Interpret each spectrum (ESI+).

add_spectrum(id="F1", selected_ion_mz=311.0559, charge_state="1+", mz_array=[55.055, 55.935, 57.071, 67.055, 71.087, 81.070, 83.086, 85.029, 93.070, 95.086, 97.065, 99.045, 103.033, 107.086, 109.102, 119.086, 186.991, 203.021, 226.038, 288.039, 293.211, 311.057], intensity_array=[673, 864, 1074, 504, 636, 566, 457, 1354, 637, 693, 633, 522, 513, 797, 729, 626, 1693, 805, 572, 527, 1167, 9999], ion=["C4H7+", "", "C4H9+", "C5H7+", "", "C6H9+", "", "C4H5O2+", "C7H9+", "C7H11+", "C6H9O+", "C5H7O2+", "", "C8H11+", "", "C9H11+", "", "", "", "", "", "precursor"])
Assignment: Composition C15H13ClN2NaO2+; not identified further. This ion alone may not settle the call. Estimated probability 0.97. tR 5.5 min.

add_spectrum(id="F2", selected_ion_mz=211.1443, charge_state="1+", mz_array=[55.055, 70.066, 81.071, 86.097, 98.061, 114.092, 123.044, 138.128, 149.060, 165.091, 175.075, 183.150, 193.086, 211.144], intensity_array=[749, 5053, 456, 3606, 1413, 614, 5620, 510, 6357, 4057, 513, 683, 9999, 9984], ion=["C4H7+", "C4H8N+", "C6H9+", "C5H12N+", "C5H8NO+", "C6H12NO+ loss of C5H7NO", "C7H7O2+ loss of C4H12N2", "C9H16N+ loss of C2H3NO2", "", "C10H13O2+ loss of CH6N2", "", "C10H19N2O+ loss of CO", "", "precursor"])
Assignment: Best ion formula, uncertain: C11H19N2O2+. Possibly formed in the source. Estimated probability 0.84. tR 5.4 min.

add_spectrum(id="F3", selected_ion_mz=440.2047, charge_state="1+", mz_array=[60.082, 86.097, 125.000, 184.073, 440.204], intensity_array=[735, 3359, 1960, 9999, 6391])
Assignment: Fragments with one fitting formula: 86.097 C5H12N+. Tentative formulas, best first: C23H31NNaO6+, score 0.34. tR 5.3 min.

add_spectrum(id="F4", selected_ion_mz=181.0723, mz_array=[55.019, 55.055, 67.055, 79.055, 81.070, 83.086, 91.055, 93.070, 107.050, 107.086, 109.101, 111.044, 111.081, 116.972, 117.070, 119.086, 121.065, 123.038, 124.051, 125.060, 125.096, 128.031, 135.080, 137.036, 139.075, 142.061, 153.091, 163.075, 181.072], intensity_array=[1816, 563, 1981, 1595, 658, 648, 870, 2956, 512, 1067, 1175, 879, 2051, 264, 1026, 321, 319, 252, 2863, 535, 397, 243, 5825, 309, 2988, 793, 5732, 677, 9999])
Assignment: Composition C7H9N4O2+; not identified further. A better scan would help confirm this. tR 5.5 min.

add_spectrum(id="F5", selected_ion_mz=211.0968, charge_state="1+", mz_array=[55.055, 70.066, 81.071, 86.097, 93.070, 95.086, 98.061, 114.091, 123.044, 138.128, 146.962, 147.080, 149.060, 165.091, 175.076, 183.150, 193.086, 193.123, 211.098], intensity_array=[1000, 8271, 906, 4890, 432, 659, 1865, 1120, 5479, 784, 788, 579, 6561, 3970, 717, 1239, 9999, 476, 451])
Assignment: Mass differences fit H2O to 193.086, CH2O2 to 165.091. Fragments with one fitting formula: 123.044 C7H7O2+, 95.086 C7H11+, 81.071 C6H9+, 70.066 C4H8N+. Commonly read as 70.066 (proline immonium), though other structures fit. tR 5.4 min.

add_spectrum(id="F6", selected_ion_mz=156.1386, mz_array=[55.055, 57.071, 58.066, 69.071, 71.086, 83.050, 83.086, 86.061, 86.097, 97.065, 97.102, 100.076, 111.117, 114.092, 156.138], intensity_array=[126, 1083, 1014, 1010, 554, 129, 119, 120, 2661, 155, 338, 504, 1286, 1216, 9999], ion=["C4H7+", "C4H9+ loss of C5H9NO", "C3H8N+ loss of C6H10O", "C5H9+ loss of C4H9NO", "C5H11+ loss of C4H7NO", "C5H7O+ loss of C4H11N", "C6H11+ loss of C3H7NO", "C4H8NO+ loss of C5H10", "C5H12N+ loss of C4H6O", "C6H9O+ loss of C3H9N", "C7H13+ loss of C2H5NO", "C5H10NO+ loss of C4H8", "C8H15+ loss of CH3NO", "C6H12NO+ loss of C3H6", "precursor"])
Assignment: Likely the lipid FA 9:1 amide (C9H17NO, [M+H]+). Estimated probability 0.78. tR 5.3 min.

add_spectrum(id="F7", selected_ion_mz=259.1655, charge_state="1+", mz_array=[68.050, 71.086, 72.045, 83.061, 84.045, 91.055, 95.086, 99.081, 101.071, 113.097, 117.058, 118.066, 129.066, 130.050, 130.065, 130.123, 143.082, 144.066, 144.081, 146.060, 147.077, 154.023, 159.092, 168.081, 169.076, 170.060, 181.034, 186.092, 188.071, 194.097, 215.082, 230.054, 232.070, 241.098, 242.139, 259.166], intensity_array=[678, 460, 566, 1950, 6325, 648, 2664, 416, 767, 595, 1166, 1402, 3499, 9999, 5416, 646, 1112, 4016, 1148, 3756, 3430, 1131, 433, 630, 466, 496, 3414, 761, 4456, 407, 946, 432, 1168, 445, 886, 1355], ion=["C4H6N+", "C5H11+", "C3H6NO+", "C4H7N2+", "C4H6NO+", "C7H7+", "C7H11+", "C6H11O+", "C4H9N2O+", "C7H13O+", "C8H7N+•", "C8H8N+", "C5H9N2O2+", "C5H8NO3+", "C9H8N+", "C7H16NO+", "C6H11N2O2+", "C6H10NO3+", "C10H10N+", "C9H8NO+", "C5H11N2O3+", "", "C10H11N2+", "", "", "", "", "", "", "", "", "", "", "", "C12H20NO4+ loss of NH3", "precursor"])
Assignment: Likely Gln-C7:0, CCCCCCC(=O)NC(CCC(N)=O)C(=O)O or a close isomer (C12H22N2O4, [M+H]+). Estimated probability 0.78. tR 5.5 min.
Ranked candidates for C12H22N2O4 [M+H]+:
  Gln-C7:0, CCCCCCC(=O)NC(CCC(N)=O)C(=O)O: 31%
  4-methylhexanoylglutamine, CCC(C)CCC(=O)NC(CCC(N)=O)C(=O)O: 20%
  CC(C)CCCC(=O)NC(CCC(N)=O)C(=O)O (in silico): 4%
  something else: 45%

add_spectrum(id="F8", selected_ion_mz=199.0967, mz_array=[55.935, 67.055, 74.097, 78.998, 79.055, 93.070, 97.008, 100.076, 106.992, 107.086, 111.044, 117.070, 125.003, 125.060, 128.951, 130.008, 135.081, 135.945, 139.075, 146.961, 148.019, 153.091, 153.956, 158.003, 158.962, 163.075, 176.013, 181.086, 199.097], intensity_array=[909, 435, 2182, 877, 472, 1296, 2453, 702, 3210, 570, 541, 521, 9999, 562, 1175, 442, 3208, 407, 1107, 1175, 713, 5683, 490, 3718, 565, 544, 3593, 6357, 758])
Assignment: Composition C10H15O4+; not identified further. This ion alone may not settle the call. Some main peaks are unassigned, so the spectrum may be mixed. tR 5.5 min.

add_spectrum(id="F9", selected_ion_mz=289.0740, charge_state="1+", mz_array=[105.034, 154.005, 232.052, 289.074], intensity_array=[2287, 4965, 9999, 1971], ion=["C7H5O+ benzoyl", "C7H5ClNO+", "C13H11ClNO+ from *Nc1ccc(Cl)cc1C(=O)c1ccccc1", "precursor"])
Assignment: Likely 2-amino-N-(2-benzoyl-4-chlorophenyl)acetamide, NCC(=O)Nc1ccc(Cl)cc1C(=O)c1ccccc1 (C15H13ClN2O2, [M+H]+). Estimated probability 0.72. tR 5.5 min.
Ranked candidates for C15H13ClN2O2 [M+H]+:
  2-amino-N-(2-benzoyl-4-chlorophenyl)acetamide, NCC(=O)Nc1ccc(Cl)cc1C(=O)c1ccccc1: 72%
  something else: 28%

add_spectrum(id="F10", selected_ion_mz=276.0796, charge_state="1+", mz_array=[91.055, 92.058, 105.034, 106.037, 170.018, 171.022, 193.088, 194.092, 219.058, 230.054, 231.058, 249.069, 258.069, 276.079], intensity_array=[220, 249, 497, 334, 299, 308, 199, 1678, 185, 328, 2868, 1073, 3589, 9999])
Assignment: Mass differences fit HCN to 249.069. Fragments with one fitting formula: 91.055 C7H7+. tR 5.5 min.

add_spectrum(id="F11", selected_ion_mz=303.0897, charge_state="1+", mz_array=[105.035, 168.021, 193.089, 228.057, 246.068, 303.089], intensity_array=[550, 929, 3232, 5820, 9999, 4399], ion=["", "C8H7ClNO+", "C14H11N+•", "C14H11ClN+ loss of C2H5NO2", "C14H13ClNO+ loss of C2H3NO", "precursor"])
Assignment: [M+H]+ of C16H15ClN2O2; best candidate, uncertain: 2-amino-N-(2-benzoyl-4-chlorophenyl)-N-methylacetamide, CN(C(=O)CN)c1ccc(Cl)cc1C(=O)c1ccccc1. Estimated probability 0.61. tR 5.5 min.
Ranked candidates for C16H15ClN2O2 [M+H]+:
  2-amino-N-(2-benzoyl-4-chlorophenyl)-N-methylacetamide, CN(C(=O)CN)c1ccc(Cl)cc1C(=O)c1ccccc1: 61%
  CN1C(=O)CNC(O)(c2ccccc2)c2cc(Cl)ccc21: 5%
  something else: 34%

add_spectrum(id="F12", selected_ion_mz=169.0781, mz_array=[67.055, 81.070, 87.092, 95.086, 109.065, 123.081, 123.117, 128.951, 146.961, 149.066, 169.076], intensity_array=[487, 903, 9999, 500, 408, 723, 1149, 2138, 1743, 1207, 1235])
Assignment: Fragments with one fitting formula: 81.070 C6H9+. tR 5.4 min.

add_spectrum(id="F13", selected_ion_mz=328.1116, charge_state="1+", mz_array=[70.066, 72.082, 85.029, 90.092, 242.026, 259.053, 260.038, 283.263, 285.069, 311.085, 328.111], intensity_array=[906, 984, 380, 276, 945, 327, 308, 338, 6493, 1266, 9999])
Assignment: Ion C17H18N3O2S+, likely [M+H]+ of C17H17N3O2S; structure open. tR 5.4 min.

add_spectrum(id="F14", selected_ion_mz=312.1166, charge_state="1+", mz_array=[70.066, 195.092, 198.037, 221.107, 228.048, 247.123, 264.149, 312.116], intensity_array=[1313, 1174, 509, 6948, 288, 424, 5092, 9999], ion=["C4H8N+", "C13H11N2+", "C12H8NS+", "C15H13N2+ loss of C2H5NOS", "", "", "", "precursor"])
Assignment: Likely 6-piperazin-1-ylbenzo[b][1,4]benzothiazepine 11-oxide, O=S1c2ccccc2N=C(N2CCNCC2)c2ccccc21 (C17H17N3OS, [M+H]+). Estimated probability 0.77. tR 5.4 min.
Ranked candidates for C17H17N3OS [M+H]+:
  6-piperazin-1-ylbenzo[b][1,4]benzothiazepine 11-oxide, O=S1c2ccccc2N=C(N2CCNCC2)c2ccccc21: 77%
  something else: 23%

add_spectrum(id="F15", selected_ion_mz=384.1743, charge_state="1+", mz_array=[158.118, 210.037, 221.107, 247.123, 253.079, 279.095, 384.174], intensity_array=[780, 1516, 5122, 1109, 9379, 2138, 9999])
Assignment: Quetiapine, OCCOCCN1CCN(C2=Nc3ccccc3Sc3ccccc32)CC1; C21H25N3O2S, [M+H]+. No standard was run. tR 5.5 min.

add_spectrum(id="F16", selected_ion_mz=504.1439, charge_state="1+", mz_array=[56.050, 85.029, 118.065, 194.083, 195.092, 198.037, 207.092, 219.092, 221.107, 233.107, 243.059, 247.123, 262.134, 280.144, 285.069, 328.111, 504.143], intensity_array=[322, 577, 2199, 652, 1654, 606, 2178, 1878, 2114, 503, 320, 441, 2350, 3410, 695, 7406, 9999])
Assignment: Fragments with one fitting formula: 118.065 C8H8N+, 85.029 C4H5O2+. tR 5.3 min.

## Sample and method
Species: Homo sapiens
Study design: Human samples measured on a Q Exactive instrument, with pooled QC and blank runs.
Method: Q Exactive
Title: data grenoble-08-06-2020-blabla
Tags: chu
